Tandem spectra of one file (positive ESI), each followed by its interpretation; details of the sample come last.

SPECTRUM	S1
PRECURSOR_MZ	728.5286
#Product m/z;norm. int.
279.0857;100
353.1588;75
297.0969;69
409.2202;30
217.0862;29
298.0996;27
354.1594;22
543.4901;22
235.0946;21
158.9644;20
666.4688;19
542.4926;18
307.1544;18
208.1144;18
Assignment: Not annotated. tR 645 s.

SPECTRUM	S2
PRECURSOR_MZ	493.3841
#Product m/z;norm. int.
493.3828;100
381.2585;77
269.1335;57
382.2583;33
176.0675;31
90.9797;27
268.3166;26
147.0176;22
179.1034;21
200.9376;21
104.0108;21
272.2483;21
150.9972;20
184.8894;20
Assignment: Unassigned. tR 673 s.

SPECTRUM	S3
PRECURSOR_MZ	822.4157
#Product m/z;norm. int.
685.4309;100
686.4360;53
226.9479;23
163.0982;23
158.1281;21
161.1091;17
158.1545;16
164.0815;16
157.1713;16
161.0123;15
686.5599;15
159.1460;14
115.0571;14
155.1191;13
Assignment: Low-mass fragments fit 158.1545 C9H20NO+, 158.1281 C7H16N3O+. tR 762 s.

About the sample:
Organism or sample type: Homo sapiens
Mass spectrometer: maXis
Preparation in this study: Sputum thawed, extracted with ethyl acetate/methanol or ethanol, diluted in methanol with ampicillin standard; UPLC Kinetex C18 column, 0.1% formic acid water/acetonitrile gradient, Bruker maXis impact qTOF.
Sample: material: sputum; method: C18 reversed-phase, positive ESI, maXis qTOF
Study: Cross Sectional CF Sputum Samples
